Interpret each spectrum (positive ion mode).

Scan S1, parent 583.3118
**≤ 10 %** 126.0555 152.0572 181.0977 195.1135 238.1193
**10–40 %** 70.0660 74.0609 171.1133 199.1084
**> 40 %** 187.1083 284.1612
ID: By mass alone: 74.0609 C3H8NO+, 70.0660 C4H8N+. Commonly read as 70.0660 (proline immonium), though other structures fit. It comes off at 535 s.

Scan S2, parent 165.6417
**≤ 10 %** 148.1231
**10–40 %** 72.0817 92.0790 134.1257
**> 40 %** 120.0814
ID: Unknown. It comes off at 536 s.

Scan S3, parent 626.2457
**≤ 10 %** 58.0661 [C3H8N+] 95.0499 [C6H7O+] 112.0875 [C5H10N3+] 181.0976 [C9H13N2O2+] 313.1052
**10–40 %** 70.0660 [C4H8N+] 158.0929 [C6H12N3O2+] 175.1196 [C6H15N4O2+] 197.1405 [C9H17N4O+] 241.1302 323.0898 341.1002 626.2449 [C26H32N11O8+ precursor]
**> 40 %** 295.0947
ID: Likely formula C26H31N11O8 ([M+H]+, ion C26H32N11O8+). Confidence 0.83. It comes off at 536 s.
Structure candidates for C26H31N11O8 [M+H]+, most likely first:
N=C(N)NCCCC(NC(=O)CCC(NC(=O)c1ccc(N(C=O)Cc2cnc3nc(N)[nH]c(=O)c3n2)cc1)C(=O)O)C(=O)O (in silico), p=0.15
other, p=0.85

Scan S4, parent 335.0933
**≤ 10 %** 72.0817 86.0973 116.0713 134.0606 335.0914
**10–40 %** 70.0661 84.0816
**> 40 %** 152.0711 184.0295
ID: By mass alone: 116.0713 C5H10NO2+, 86.0973 C5H12N+, 84.0816 C5H10N+, 72.0817 C4H10N+, 70.0661 C4H8N+. It comes off at 537 s.

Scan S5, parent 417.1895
**≤ 10 %** 86.0973 [C5H12N+] 130.0506 [C5H8NO3+]
**10–40 %** 70.0661 [C4H8N+] 72.0817 [C4H10N+] 84.0817 [C5H10N+] 116.0713 [C5H10NO2+] 339.1465 [C18H19N4O3+ (loss of CH6N2O2)] 340.1303 [C18H18N3O4+ (loss of CH7N3O)] 357.1571 [C18H21N4O4+ (loss of CH4N2O)] 358.1409 [C18H20N3O5+ (loss of CH5N3)] 383.1365 399.1804 [C19H23N6O4+ (loss of H2O)] 400.1632 [C19H22N5O5+ (loss of NH3)]
**> 40 %** 417.1892 [C19H25N6O5+ precursor]
ID: Tentative composition C19H25N6O5+. Confidence 0.77. It comes off at 537 s.

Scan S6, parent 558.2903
**10–40 %** 127.0871 [C6H11N2O+] 155.0820 [C7H11N2O2+] 171.1135 [C8H15N2O2+] 219.1348 [C9H19N2O4+] 256.1302 [C11H18N3O4+] 295.1416 335.1361 355.1988 406.1701 [C13H24N7O8+]
**> 40 %** 70.0661 [C4H8N+] 136.0623 [C5H6N5+] 199.1086 [C9H15N2O3+] 201.1242 [C9H17N2O3+] 316.1879 [C14H26N3O5+]
ID: Tentative composition C23H40N7O9+. This spectrum alone may not be enough to confirm it. Confidence 0.69. It comes off at 538 s.

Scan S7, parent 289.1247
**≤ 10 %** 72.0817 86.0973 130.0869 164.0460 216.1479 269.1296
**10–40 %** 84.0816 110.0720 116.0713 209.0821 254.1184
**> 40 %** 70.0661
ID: By mass alone: 110.0720 C5H8N3+, 86.0973 C5H12N+, 84.0816 C5H10N+, 72.0817 C4H10N+, 70.0661 C4H8N+. Commonly read as 110.0720 (histidine immonium), 84.0816 (lysine or pipecolate immonium), 70.0661 (proline immonium), though other structures fit. It comes off at 540 s.

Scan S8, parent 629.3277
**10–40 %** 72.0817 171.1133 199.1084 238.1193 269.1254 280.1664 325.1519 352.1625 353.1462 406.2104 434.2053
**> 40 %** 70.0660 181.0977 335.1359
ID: By mass alone: 72.0817 C4H10N+, 70.0660 C4H8N+. Commonly read as 70.0660 (proline immonium), though other structures fit. It comes off at 542 s.

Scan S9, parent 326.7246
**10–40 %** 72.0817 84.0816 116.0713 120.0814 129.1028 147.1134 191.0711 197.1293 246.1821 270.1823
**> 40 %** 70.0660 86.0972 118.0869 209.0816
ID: By mass alone: 120.0814 C8H10N+, 118.0869 C5H12NO2+, 116.0713 C5H10NO2+, 86.0972 C5H12N+, 84.0816 C5H10N+, 72.0817 C4H10N+, 70.0660 C4H8N+. Commonly read as 120.0814 (phenylalanine immonium), 86.0972 (leucine or isoleucine immonium), 84.0816 (lysine or pipecolate immonium), though other structures fit. It comes off at 546 s.

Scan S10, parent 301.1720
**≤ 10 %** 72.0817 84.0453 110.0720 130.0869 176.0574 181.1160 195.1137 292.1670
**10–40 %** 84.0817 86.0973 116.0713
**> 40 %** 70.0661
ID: By mass alone: 86.0973 C5H12N+, 84.0817 C5H10N+, 72.0817 C4H10N+, 70.0661 C4H8N+. Commonly read as 84.0817 (lysine or pipecolate immonium), 70.0661 (proline immonium), though other structures fit. It comes off at 549 s.

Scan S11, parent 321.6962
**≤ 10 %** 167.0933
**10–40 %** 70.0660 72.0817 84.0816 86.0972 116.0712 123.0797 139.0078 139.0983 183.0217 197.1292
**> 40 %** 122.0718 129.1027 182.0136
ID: By mass alone: 116.0712 C5H10NO2+, 86.0972 C5H12N+, 84.0816 C5H10N+, 72.0817 C4H10N+, 70.0660 C4H8N+. Commonly read as 86.0972 (leucine or isoleucine immonium), 84.0816 (lysine or pipecolate immonium), though other structures fit. It comes off at 549 s.

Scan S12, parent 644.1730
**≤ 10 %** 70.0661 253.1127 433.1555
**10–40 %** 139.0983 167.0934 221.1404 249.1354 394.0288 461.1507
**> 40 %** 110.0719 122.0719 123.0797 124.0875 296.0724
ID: By mass alone: 139.0983 C6H11N4+, 124.0875 C6H10N3+, 122.0719 C6H8N3+, 110.0719 C5H8N3+, 70.0661 C4H8N+. Commonly read as 110.0719 (histidine immonium), though other structures fit. It comes off at 549 s.

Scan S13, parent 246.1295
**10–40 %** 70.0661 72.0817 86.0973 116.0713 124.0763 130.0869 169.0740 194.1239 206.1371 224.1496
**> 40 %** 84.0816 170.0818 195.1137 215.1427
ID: By mass alone: 130.0869 C6H12NO2+, 124.0763 C7H10NO+, 116.0713 C5H10NO2+, 86.0973 C5H12N+, 84.0816 C5H10N+, 72.0817 C4H10N+, 70.0661 C4H8N+. Commonly read as 86.0973 (leucine or isoleucine immonium), 84.0816 (lysine or pipecolate immonium), 70.0661 (proline immonium), though other structures fit. It comes off at 550 s.

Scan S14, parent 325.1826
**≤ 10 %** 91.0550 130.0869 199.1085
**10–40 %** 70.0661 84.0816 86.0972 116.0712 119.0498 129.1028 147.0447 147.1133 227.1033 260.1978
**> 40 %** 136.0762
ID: By mass alone: 116.0712 C5H10NO2+, 91.0550 C7H7+, 86.0972 C5H12N+, 84.0816 C5H10N+, 70.0661 C4H8N+. Commonly read as 84.0816 (lysine or pipecolate immonium), 70.0661 (proline immonium), though other structures fit. It comes off at 550 s.

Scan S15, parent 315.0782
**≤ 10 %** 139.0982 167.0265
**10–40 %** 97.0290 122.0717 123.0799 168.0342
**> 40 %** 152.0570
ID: By mass alone: 122.0717 C6H8N3+, 97.0290 C5H5O2+. It comes off at 554 s.

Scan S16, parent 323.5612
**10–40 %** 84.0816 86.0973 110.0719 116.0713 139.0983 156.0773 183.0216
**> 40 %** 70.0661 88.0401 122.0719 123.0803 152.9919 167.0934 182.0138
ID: By mass alone: 122.0719 C6H8N3+, 116.0713 C5H10NO2+, 110.0719 C5H8N3+, 88.0401 C3H6NO2+, 86.0973 C5H12N+, 84.0816 C5H10N+, 70.0661 C4H8N+. Commonly read as 110.0719 (histidine immonium), 86.0973 (leucine or isoleucine immonium), 84.0816 (lysine or pipecolate immonium), though other structures fit. It comes off at 555 s.

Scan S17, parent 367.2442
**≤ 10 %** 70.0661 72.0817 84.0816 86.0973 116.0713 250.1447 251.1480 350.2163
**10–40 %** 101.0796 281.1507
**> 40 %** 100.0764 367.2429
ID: Tentative composition C19H32N3O4+. What was isolated is the M+1 isotope of that ion. Confidence 0.65. It comes off at 556 s.

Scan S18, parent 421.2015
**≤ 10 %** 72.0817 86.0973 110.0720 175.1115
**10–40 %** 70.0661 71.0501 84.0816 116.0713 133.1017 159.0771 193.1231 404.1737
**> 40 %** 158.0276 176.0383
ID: By mass alone: 159.0771 C6H11N2O3+, 133.1017 C10H13+, 116.0713 C5H10NO2+, 110.0720 C5H8N3+, 86.0973 C5H12N+, 84.0816 C5H10N+, 72.0817 C4H10N+, 71.0501 C4H7O+, 70.0661 C4H8N+. Commonly read as 70.0661 (proline immonium), though other structures fit. It comes off at 557 s.

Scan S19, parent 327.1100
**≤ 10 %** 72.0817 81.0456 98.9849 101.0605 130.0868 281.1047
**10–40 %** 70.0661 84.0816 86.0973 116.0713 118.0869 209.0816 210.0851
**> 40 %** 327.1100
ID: Candidate ion formulas, none certain: C16H15N4O4+ (83% of fragment height). If right, neutral C16H14N4O4, [M+H]+. Under C16H15N4O4+: fragments: 281.1047 C15H13N4O2+, 101.0605 C5H9O2+, 81.0456 C4H5N2+, 70.0661 C4H8N+. Precursor loses CH2O2 to 281.1047. It comes off at 557 s.

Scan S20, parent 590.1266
**≤ 10 %** 58.0662 [C3H8N+] 70.0661 [C4H8N+] 95.0499 [C6H7O+]
**10–40 %** 97.0291 [C5H5O2+] 136.0623 [C5H6N5+]
**> 40 %** 152.0571
ID: Likely formula C19H24N7O13P ([M+H]+, ion C19H25N7O13P+). Confidence 0.85. It comes off at 558 s.
Structure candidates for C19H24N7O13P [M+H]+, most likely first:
Nc1nc2c(ncn2C2OC(CO)C(OP(=O)(O)OCC3OC(n4ccc(=O)[nH]c4=O)C(O)C3O)C2O)c(=O)[nH]1, p=0.12
N=c1nc(O)c2ncn(C3OC(COP(=O)(O)OC4C(O)C(CO)OC4n4ccc(O)nc4=O)C(O)C3O)c2[nH]1, p=0.10
Nc1nc2c(ncn2C2OC(COP(=O)(O)OC3C(CO)OC(n4ccc(=O)[nH]c4=O)C3O)C(O)C2O)c(=O)[nH]1, p=0.04
other, p=0.74

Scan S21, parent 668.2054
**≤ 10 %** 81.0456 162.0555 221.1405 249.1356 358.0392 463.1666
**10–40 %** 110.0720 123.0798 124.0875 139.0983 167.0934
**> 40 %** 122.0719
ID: By mass alone: 139.0983 C6H11N4+, 124.0875 C6H10N3+, 122.0719 C6H8N3+, 110.0720 C5H8N3+, 81.0456 C4H5N2+. It comes off at 558 s.

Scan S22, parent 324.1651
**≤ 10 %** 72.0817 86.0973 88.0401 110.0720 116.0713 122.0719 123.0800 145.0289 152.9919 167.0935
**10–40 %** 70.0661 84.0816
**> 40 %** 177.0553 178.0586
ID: Tentative composition C16H23N2O5+. What was isolated is the M+1 isotope of that ion. Confidence 0.66. It comes off at 560 s.

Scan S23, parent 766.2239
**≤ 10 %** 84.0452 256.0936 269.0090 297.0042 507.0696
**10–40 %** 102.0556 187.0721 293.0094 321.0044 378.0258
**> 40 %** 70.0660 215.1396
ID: By mass alone: 102.0556 C4H8NO2+, 70.0660 C4H8N+. Commonly read as 70.0660 (proline immonium), though other structures fit. It comes off at 561 s.

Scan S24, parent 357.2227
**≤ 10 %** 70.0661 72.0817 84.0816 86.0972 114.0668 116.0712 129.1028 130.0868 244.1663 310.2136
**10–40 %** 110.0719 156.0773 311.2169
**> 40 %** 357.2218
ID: Precursor loses CH2O2 to 311.2169. By mass alone: 156.0773 C6H10N3O2+, 130.0868 C6H12NO2+, 129.1028 C6H13N2O+, 116.0712 C5H10NO2+, 114.0668 C4H8N3O+, 110.0719 C5H8N3+, 86.0972 C5H12N+, 84.0816 C5H10N+, 72.0817 C4H10N+, 70.0661 C4H8N+. Commonly read as 110.0719 (histidine immonium), 86.0972 (leucine or isoleucine immonium), 84.0816 (lysine or pipecolate immonium), though other structures fit. It comes off at 562 s.

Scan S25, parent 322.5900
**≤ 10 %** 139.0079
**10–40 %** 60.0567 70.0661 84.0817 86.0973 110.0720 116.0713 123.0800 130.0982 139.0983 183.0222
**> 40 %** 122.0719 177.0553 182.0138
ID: By mass alone: 122.0719 C6H8N3+, 116.0713 C5H10NO2+, 110.0720 C5H8N3+, 86.0973 C5H12N+, 84.0817 C5H10N+, 70.0661 C4H8N+. Commonly read as 86.0973 (leucine or isoleucine immonium), 84.0817 (lysine or pipecolate immonium), 70.0661 (proline immonium), though other structures fit. It comes off at 563 s.

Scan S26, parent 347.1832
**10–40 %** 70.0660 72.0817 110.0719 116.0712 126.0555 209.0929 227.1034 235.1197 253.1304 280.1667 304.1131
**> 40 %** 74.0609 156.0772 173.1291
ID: Candidate ion formulas, none certain: C16H23N6O3+ (93% of fragment height). By mass alone: 156.0772 C6H10N3O2+, 126.0555 C6H8NO2+, 116.0712 C5H10NO2+, 110.0719 C5H8N3+, 74.0609 C3H8NO+, 72.0817 C4H10N+, 70.0660 C4H8N+. Commonly read as 110.0719 (histidine immonium), 70.0660 (proline immonium), though other structures fit. It comes off at 563 s.

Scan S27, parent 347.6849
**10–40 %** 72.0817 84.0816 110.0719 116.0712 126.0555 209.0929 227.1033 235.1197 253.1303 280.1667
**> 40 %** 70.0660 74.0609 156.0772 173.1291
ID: By mass alone: 126.0555 C6H8NO2+, 116.0712 C5H10NO2+, 110.0719 C5H8N3+, 84.0816 C5H10N+, 74.0609 C3H8NO+, 72.0817 C4H10N+, 70.0660 C4H8N+. Commonly read as 110.0719 (histidine immonium), 70.0660 (proline immonium), though other structures fit. It comes off at 563 s.

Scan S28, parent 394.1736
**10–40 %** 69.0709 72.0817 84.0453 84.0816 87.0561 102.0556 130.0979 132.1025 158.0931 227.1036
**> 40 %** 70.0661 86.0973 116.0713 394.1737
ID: Candidate ion formulas, none certain: C17H24N5O6+ (100% of fragment height). If right, neutral C17H23N5O6, [M+H]+. Under C17H24N5O6+: fragment formulas: 227.1036 C10H15N2O4+, 158.0931 C6H12N3O2+, 132.1025 C6H14NO2+, 130.0979 C5H12N3O+, 116.0713 C5H10NO2+, 102.0556 C4H8NO2+, 87.0561 C3H7N2O+, 86.0973 C5H12N+, 84.0816 C5H10N+, 84.0453 C4H6NO+, 72.0817 C4H10N+, 70.0661 C4H8N+, 69.0709 C5H9+. It comes off at 565 s.

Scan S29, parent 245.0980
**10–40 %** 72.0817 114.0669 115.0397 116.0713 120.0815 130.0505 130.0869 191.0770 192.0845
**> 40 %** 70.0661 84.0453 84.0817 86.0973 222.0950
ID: By mass alone: 130.0869 C6H12NO2+, 130.0505 C5H8NO3+, 120.0815 C8H10N+, 116.0713 C5H10NO2+, 115.0397 C5H7O3+, 86.0973 C5H12N+, 84.0817 C5H10N+, 84.0453 C4H6NO+, 72.0817 C4H10N+, 70.0661 C4H8N+. Commonly read as 120.0815 (phenylalanine immonium), 86.0973 (leucine or isoleucine immonium), 84.0817 (lysine or pipecolate immonium), though other structures fit. It comes off at 565 s.

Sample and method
Species: Mus musculus
Instrument: Q-Exactive
Study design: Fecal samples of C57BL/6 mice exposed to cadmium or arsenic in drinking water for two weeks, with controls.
Run details: strain: C57BL/6; medium: drinking water; material: feces; method: nanoLC Q-Exactive positive DDA; time: 2 weeks exposure
Title: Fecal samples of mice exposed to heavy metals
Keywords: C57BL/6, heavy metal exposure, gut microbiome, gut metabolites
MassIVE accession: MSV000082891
